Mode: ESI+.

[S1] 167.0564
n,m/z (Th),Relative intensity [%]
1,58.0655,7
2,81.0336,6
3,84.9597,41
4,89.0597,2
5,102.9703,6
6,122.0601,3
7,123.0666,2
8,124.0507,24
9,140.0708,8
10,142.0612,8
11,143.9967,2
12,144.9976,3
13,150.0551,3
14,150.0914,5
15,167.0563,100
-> Likely formula C6H6N4O2 ([M+H]+, ion C6H7N4O2+). Retention time: 27 s.

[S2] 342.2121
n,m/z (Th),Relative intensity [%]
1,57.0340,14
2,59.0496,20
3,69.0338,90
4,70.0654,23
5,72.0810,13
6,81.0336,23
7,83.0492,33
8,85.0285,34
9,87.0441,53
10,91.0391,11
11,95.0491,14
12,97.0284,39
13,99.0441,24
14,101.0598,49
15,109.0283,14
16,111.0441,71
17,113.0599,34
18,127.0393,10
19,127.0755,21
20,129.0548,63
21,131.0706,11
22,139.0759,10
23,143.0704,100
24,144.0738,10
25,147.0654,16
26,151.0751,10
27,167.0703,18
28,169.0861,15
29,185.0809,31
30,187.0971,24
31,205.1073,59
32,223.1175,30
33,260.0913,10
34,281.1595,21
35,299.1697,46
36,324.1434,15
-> Ion formula probably C14H32NO8+. This spectrum alone may not be enough to confirm it. Retention time: 27 s.
Annotated peaks: m/z 299.1697 C12H27O8+ (loss of C2H5N); m/z 281.1595 C12H25O7+ (loss of C2H7NO); m/z 223.1175 C9H19O6+; m/z 187.0971 C9H15O4+; m/z 185.0809 C9H13O4+; m/z 169.0861 C9H13O3+; m/z 167.0703 C9H11O3+; m/z 151.0751 C9H11O2+; m/z 147.0654 C6H11O4+; m/z 143.0704 C7H11O3+; m/z 139.0759 C8H11O2+; m/z 131.0706 C6H11O3+; m/z 129.0548 C6H9O3+; m/z 127.0755 C7H11O2+; m/z 127.0393 C6H7O3+; m/z 113.0599 C6H9O2+; m/z 111.0441 C6H7O2+; m/z 109.0283 C6H5O2+; m/z 101.0598 C5H9O2+; m/z 99.0441 C5H7O2+; m/z 97.0284 C5H5O2+; m/z 95.0491 C6H7O+; m/z 91.0391 C3H7O3+; m/z 87.0441 C4H7O2+; m/z 85.0285 C4H5O2+; m/z 83.0492 C5H7O+; m/z 81.0336 C5H5O+; m/z 69.0338 C4H5O+; m/z 59.0496 C3H7O+; m/z 57.0340 C3H5O+

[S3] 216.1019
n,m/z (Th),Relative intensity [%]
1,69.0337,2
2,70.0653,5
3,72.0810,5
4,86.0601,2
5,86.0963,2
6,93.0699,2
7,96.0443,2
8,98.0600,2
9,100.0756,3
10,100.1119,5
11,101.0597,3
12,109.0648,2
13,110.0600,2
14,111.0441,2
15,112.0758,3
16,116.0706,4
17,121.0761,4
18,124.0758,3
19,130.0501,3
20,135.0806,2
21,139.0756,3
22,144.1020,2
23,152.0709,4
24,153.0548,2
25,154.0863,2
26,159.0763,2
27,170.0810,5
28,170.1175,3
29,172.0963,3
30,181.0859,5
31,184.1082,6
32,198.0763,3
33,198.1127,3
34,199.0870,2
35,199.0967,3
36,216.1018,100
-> Ion formula probably C13H14NO2+. Retention time: 29 s.

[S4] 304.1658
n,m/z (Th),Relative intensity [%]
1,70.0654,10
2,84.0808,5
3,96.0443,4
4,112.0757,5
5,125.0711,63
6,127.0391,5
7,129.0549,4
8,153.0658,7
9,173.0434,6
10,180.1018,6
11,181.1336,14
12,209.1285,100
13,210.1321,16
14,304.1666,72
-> Ion formula probably C16H22N3O3+. Retention time: 30 s.
Annotated peaks: m/z 304.1666 C16H22N3O3+ precursor; m/z 209.1285 C11H17N2O2+ (loss of C5H5NO); m/z 181.1336 C10H17N2O+; m/z 180.1018 C10H14NO2+; m/z 153.0658 C7H9N2O2+; m/z 129.0549 C6H9O3+; m/z 127.0391 C6H7O3+; m/z 125.0711 C6H9N2O+; m/z 112.0757 C6H10NO+; m/z 96.0443 C5H6NO+; m/z 84.0808 C5H10N+; m/z 70.0654 C4H8N+

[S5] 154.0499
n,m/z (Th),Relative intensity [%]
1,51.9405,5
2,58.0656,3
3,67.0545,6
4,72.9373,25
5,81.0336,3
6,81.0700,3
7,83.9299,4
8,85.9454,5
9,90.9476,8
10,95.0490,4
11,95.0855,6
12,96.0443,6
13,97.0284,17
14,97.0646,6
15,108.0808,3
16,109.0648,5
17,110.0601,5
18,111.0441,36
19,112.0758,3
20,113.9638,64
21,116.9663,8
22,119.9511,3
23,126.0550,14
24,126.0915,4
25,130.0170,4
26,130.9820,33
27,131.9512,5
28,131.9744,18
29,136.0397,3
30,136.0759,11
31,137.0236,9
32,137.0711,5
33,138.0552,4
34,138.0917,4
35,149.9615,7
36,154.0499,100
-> Likely formula C7H7NO3 ([M+H]+, ion C7H8NO3+). Retention time: 28 s.

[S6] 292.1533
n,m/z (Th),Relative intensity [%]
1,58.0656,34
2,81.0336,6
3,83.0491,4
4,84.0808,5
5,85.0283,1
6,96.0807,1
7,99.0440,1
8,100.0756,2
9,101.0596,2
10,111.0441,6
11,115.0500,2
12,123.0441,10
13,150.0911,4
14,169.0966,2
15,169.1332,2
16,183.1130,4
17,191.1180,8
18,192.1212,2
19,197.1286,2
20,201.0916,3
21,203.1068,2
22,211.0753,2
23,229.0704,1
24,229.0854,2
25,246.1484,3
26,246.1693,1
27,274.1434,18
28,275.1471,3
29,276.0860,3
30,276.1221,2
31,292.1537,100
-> Ion formula probably C16H22NO4+. Retention time: 34 s.
Annotated peaks: m/z 292.1537 C16H22NO4+ precursor; m/z 274.1434 C16H20NO3+ (loss of H2O); m/z 246.1484 C15H20NO2+ (loss of CH2O2); m/z 229.0854 C14H13O3+ (loss of C2H9NO); m/z 211.0753 C14H11O2+ (loss of C2H11NO2); m/z 203.1068 C13H15O2+ (loss of C3H7NO2); m/z 201.0916 C13H13O2+ (loss of C3H9NO2); m/z 150.0911 C9H12NO+; m/z 123.0441 C7H7O2+; m/z 111.0441 C6H7O2+; m/z 101.0596 C5H9O2+; m/z 100.0756 C5H10NO+; m/z 99.0440 C5H7O2+; m/z 96.0807 C6H10N+; m/z 85.0283 C4H5O2+; m/z 84.0808 C5H10N+; m/z 83.0491 C5H7O+; m/z 81.0336 C5H5O+; m/z 58.0656 C3H8N+

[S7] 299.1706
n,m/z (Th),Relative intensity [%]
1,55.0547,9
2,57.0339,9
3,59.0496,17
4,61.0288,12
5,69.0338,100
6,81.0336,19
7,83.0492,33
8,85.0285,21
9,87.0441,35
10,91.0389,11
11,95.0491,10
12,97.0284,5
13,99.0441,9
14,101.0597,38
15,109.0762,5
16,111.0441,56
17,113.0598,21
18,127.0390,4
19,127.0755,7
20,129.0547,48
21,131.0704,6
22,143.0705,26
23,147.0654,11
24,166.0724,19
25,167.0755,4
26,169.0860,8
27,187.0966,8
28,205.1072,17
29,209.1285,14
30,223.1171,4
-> Ion formula probably C12H27O8+. Retention time: 27 s.
Annotated peaks: m/z 223.1171 C9H19O6+ (loss of C3H8O2); m/z 205.1072 C9H17O5+ (loss of C3H10O3); m/z 187.0966 C9H15O4+; m/z 169.0860 C9H13O3+; m/z 147.0654 C6H11O4+; m/z 143.0705 C7H11O3+; m/z 131.0704 C6H11O3+; m/z 129.0547 C6H9O3+; m/z 127.0755 C7H11O2+; m/z 127.0390 C6H7O3+; m/z 113.0598 C6H9O2+; m/z 111.0441 C6H7O2+; m/z 101.0597 C5H9O2+; m/z 99.0441 C5H7O2+; m/z 97.0284 C5H5O2+; m/z 95.0491 C6H7O+; m/z 91.0389 C3H7O3+; m/z 87.0441 C4H7O2+; m/z 85.0285 C4H5O2+; m/z 83.0492 C5H7O+; m/z 81.0336 C5H5O+; m/z 69.0338 C4H5O+; m/z 61.0288 C2H5O2+; m/z 59.0496 C3H7O+; m/z 57.0339 C3H5O+; m/z 55.0547 C4H7+

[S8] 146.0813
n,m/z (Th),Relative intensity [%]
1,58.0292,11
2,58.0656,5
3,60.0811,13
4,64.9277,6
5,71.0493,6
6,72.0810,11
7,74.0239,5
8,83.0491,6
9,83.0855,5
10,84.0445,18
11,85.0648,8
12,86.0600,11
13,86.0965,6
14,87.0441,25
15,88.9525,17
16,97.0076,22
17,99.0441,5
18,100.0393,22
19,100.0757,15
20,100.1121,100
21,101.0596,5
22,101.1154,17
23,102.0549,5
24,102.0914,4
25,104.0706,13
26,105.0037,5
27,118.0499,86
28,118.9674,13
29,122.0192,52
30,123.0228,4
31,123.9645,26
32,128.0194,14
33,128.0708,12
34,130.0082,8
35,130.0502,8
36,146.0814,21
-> Likely formula C6H11NO3 ([M+H]+, ion C6H12NO3+). Retention time: 38 s.

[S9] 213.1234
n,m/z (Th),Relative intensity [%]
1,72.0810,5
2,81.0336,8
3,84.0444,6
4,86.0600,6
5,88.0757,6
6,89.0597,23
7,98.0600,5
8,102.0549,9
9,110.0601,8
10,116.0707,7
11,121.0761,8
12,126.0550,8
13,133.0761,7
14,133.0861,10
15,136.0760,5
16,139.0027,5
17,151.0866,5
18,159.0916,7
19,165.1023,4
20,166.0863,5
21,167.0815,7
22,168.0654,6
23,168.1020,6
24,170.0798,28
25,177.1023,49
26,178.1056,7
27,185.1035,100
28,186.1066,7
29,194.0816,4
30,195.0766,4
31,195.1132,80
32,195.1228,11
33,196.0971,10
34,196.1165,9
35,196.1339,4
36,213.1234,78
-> Likely formula C10H16N2O3 ([M+H]+, ion C10H17N2O3+). Retention time: 32 s.
Possible structures for C10H16N2O3 [M+H]+ (probability): OCCc1cnc(CCO)c(CCO)n1 (in silico), p=0.16; other, p=0.84
Annotated peaks: m/z 213.1234 C10H17N2O3+ precursor; m/z 196.0971 C10H14NO3+ (loss of NH3); m/z 195.1132 C10H15N2O2+ (loss of H2O); m/z 177.1023 C10H13N2O+ (loss of 2 H2O); m/z 168.1020 C9H14NO2+ (loss of CH3NO); m/z 168.0654 C8H10NO3+ (loss of C2H7N); m/z 167.0815 C8H11N2O2+ (loss of C2H6O); m/z 166.0863 C9H12NO2+ (loss of CH5NO); m/z 165.1023 C9H13N2O+ (loss of CH4O2); m/z 159.0916 C10H11N2+ (loss of 3 H2O); m/z 151.0866 C8H11N2O+ (loss of C2H6O2); m/z 136.0760 C8H10NO+ (loss of C2H7NO2); m/z 133.0861 C6H13O3+ (loss of C4H4N2); m/z 133.0761 C8H9N2+ (loss of C2H8O3); m/z 126.0550 C6H8NO2+ (loss of C4H9NO); m/z 121.0761 C7H9N2+ (loss of C3H8O3); m/z 116.0707 C5H10NO2+ (loss of C5H7NO); m/z 110.0601 C6H8NO+; m/z 102.0549 C4H8NO2+; m/z 98.0600 C5H8NO+; m/z 89.0597 C4H9O2+; m/z 88.0757 C4H10NO+; m/z 86.0600 C4H8NO+; m/z 84.0444 C4H6NO+; m/z 81.0336 C5H5O+; m/z 72.0810 C4H10N+

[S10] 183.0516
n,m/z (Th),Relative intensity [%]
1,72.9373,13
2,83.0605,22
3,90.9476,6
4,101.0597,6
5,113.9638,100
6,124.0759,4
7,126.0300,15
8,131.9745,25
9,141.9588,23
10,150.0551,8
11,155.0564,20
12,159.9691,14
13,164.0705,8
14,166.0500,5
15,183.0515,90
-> Ion formula probably C6H7N4O3+. Retention time: 26 s.

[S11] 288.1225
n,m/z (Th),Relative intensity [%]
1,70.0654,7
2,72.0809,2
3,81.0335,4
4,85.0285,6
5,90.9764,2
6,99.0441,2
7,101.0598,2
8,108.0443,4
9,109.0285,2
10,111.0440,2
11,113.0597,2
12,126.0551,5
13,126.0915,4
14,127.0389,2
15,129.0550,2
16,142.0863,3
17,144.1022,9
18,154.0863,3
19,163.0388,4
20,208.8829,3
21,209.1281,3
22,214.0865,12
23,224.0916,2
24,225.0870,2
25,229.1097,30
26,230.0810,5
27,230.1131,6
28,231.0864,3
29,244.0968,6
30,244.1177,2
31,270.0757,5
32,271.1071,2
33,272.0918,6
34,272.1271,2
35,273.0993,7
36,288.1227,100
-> Likely formula C16H17NO4 ([M+H]+, ion C16H18NO4+). A better scan would help confirm this. Retention time: 35 s.
Annotated peaks: m/z 288.1227 C16H18NO4+ precursor; m/z 273.0993 C15H15NO4+•; m/z 272.0918 C15H14NO4+ (loss of CH4); m/z 244.0968 C14H14NO3+ (loss of C2H4O); m/z 230.0810 C13H12NO3+ (loss of C3H6O); m/z 229.1097 C14H15NO2+•; m/z 224.0916 C11H14NO4+ (loss of C5H4); m/z 214.0865 C13H12NO2+ (loss of C3H6O2); m/z 163.0388 C9H7O3+; m/z 154.0863 C8H12NO2+; m/z 142.0863 C7H12NO2+; m/z 129.0550 C6H9O3+; m/z 127.0389 C6H7O3+; m/z 126.0915 C7H12NO+; m/z 126.0551 C6H8NO2+; m/z 113.0597 C6H9O2+; m/z 111.0440 C6H7O2+; m/z 109.0285 C6H5O2+; m/z 108.0443 C6H6NO+; m/z 101.0598 C5H9O2+; m/z 99.0441 C5H7O2+; m/z 85.0285 C4H5O2+; m/z 81.0335 C5H5O+; m/z 72.0809 C4H10N+; m/z 70.0654 C4H8N+

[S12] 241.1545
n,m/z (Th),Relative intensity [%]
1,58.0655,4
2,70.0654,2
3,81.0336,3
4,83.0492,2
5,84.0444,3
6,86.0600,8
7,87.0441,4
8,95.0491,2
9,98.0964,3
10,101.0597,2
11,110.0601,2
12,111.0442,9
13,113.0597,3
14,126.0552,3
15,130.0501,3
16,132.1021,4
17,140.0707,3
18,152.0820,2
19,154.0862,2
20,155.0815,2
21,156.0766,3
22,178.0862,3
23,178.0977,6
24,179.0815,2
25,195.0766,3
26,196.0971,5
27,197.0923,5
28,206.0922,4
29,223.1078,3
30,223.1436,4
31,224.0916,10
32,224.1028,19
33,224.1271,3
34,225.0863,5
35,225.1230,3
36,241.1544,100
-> The ion is C12H21N2O3+. A better scan would help confirm this. Retention time: 25 s.
Annotated peaks: m/z 241.1544 C12H21N2O3+ precursor; m/z 225.1230 C11H17N2O3+ (loss of CH4); m/z 223.1436 C12H19N2O2+ (loss of H2O); m/z 197.0923 C9H13N2O3+ (loss of C3H8); m/z 196.0971 C10H14NO3+ (loss of C2H7N); m/z 179.0815 C9H11N2O2+ (loss of C3H10O); m/z 178.0862 C10H12NO2+ (loss of C2H9NO); m/z 155.0815 C7H11N2O2+ (loss of C5H10O); m/z 154.0862 C8H12NO2+ (loss of C4H9NO); m/z 140.0707 C7H10NO2+; m/z 132.1021 C6H14NO2+; m/z 130.0501 C5H8NO3+; m/z 126.0552 C6H8NO2+; m/z 113.0597 C6H9O2+; m/z 111.0442 C6H7O2+; m/z 110.0601 C6H8NO+; m/z 101.0597 C5H9O2+; m/z 98.0964 C6H12N+; m/z 95.0491 C6H7O+; m/z 87.0441 C4H7O2+; m/z 86.0600 C4H8NO+; m/z 84.0444 C4H6NO+; m/z 83.0492 C5H7O+; m/z 81.0336 C5H5O+; m/z 70.0654 C4H8N+; m/z 58.0655 C3H8N+

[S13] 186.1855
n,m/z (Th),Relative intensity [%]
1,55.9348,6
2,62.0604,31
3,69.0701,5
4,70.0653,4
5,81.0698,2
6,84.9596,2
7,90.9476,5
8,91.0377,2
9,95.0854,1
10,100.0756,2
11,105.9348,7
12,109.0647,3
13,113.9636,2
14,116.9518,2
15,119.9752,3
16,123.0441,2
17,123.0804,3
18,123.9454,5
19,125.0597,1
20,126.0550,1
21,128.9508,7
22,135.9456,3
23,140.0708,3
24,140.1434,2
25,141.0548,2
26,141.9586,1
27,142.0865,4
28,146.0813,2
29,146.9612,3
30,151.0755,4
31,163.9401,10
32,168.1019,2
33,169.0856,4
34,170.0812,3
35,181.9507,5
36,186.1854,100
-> Fragments with one fitting formula: 140.1434 C9H18N+, 100.0756 C5H10NO+, 70.0653 C4H8N+, 69.0701 C5H9+, 62.0604 C2H8NO+. Formula: undetermined. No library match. Retention time: 36 s.

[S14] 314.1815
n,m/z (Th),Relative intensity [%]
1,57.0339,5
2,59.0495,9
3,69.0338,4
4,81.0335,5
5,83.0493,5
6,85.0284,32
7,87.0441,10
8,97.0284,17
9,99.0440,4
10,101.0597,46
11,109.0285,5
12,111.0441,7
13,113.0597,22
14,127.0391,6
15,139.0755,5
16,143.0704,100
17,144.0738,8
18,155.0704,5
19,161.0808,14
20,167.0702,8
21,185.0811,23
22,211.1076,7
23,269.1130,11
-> Likely formula C12H24O8 ([M+NH4]+, ion C12H28NO8+). Retention time: 27 s.
Annotated peaks: m/z 185.0811 C9H13O4+; m/z 167.0702 C9H11O3+; m/z 161.0808 C7H13O4+; m/z 155.0704 C8H11O3+; m/z 143.0704 C7H11O3+; m/z 139.0755 C8H11O2+; m/z 127.0391 C6H7O3+; m/z 113.0597 C6H9O2+; m/z 111.0441 C6H7O2+; m/z 109.0285 C6H5O2+; m/z 101.0597 C5H9O2+; m/z 99.0440 C5H7O2+; m/z 97.0284 C5H5O2+; m/z 87.0441 C4H7O2+; m/z 85.0284 C4H5O2+; m/z 83.0493 C5H7O+; m/z 81.0335 C5H5O+; m/z 69.0338 C4H5O+; m/z 59.0495 C3H7O+; m/z 57.0339 C3H5O+

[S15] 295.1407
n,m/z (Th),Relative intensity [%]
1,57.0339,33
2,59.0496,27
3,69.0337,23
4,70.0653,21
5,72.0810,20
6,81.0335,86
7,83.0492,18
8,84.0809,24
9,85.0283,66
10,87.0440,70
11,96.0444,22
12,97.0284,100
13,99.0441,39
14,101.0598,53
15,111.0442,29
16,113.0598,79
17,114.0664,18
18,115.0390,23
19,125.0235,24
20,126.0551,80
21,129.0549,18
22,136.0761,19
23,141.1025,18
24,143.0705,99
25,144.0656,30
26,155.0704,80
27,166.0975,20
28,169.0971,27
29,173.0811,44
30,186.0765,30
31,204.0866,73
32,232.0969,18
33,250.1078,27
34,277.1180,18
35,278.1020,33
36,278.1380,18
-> Neutral losses: C5H7NO3 to 166.0975. Fragments with one fitting formula: 173.0811 C8H13O4+, 169.0971 C8H13N2O2+, 166.0975 C8H12N3O+, 144.0656 C6H10NO3+, 143.0705 C7H11O3+, 141.1025 C7H13N2O+, 136.0761 C8H10NO+, 129.0549 C6H9O3+, 126.0551 C6H8NO2+, 115.0390 C5H7O3+, 114.0664 C4H8N3O+, 113.0598 C6H9O2+, 111.0442 C6H7O2+, 101.0598 C5H9O2+, 99.0441 C5H7O2+, 97.0284 C5H5O2+, 96.0444 C5H6NO+, 87.0440 C4H7O2+, 85.0283 C4H5O2+, 84.0809 C5H10N+, 83.0492 C5H7O+, 81.0335 C5H5O+, 72.0810 C4H10N+, 70.0653 C4H8N+, 69.0337 C4H5O+, 59.0496 C3H7O+, 57.0339 C3H5O+. Often a marker: 136.0761 (tyrosine immonium), 84.0809 (lysine or pipecolate immonium), 70.0653 (proline immonium); isomers are possible. Formula: undetermined. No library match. Retention time: 25 s.

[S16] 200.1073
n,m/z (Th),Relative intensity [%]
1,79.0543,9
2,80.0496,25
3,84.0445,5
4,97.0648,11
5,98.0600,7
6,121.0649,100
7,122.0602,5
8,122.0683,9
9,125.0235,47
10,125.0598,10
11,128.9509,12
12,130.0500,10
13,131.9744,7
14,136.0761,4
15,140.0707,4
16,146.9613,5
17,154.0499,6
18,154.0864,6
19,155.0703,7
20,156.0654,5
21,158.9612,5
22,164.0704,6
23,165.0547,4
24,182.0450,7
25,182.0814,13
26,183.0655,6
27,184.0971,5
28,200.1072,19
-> The ion is C13H14NO+. A better scan would help confirm this. Retention time: 32 s.
Possible structures (probability): 4-(2-pyridin-1-ium-1-ylethyl)phenolate, [O-]c1ccc(CC[n+]2ccccc2)cc1 as [M]+, p=0.44; 2-(2-pyridin-1-ium-1-ylethyl)phenol, Oc1ccccc1CC[n+]1ccccc1 as [M]+, p=0.06; other, p=0.50
Annotated peaks: m/z 200.1072 C13H14NO+ precursor; m/z 136.0761 C8H10NO+ (loss of C5H4); m/z 122.0602 C7H8NO+ (loss of C6H6); m/z 121.0649 C8H9O+ (loss of C5H5N); m/z 98.0600 C5H8NO+; m/z 97.0648 C6H9O+; m/z 84.0445 C4H6NO+; m/z 80.0496 C5H6N+; m/z 79.0543 C6H7+

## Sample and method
Organism: Homo sapiens
Mass spectrometer: Q Exactive
Sample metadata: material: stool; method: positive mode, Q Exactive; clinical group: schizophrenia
Dataset: Schizophrenia and aging study
Keywords: Metabolomics, Stool, LC/MS
Accession: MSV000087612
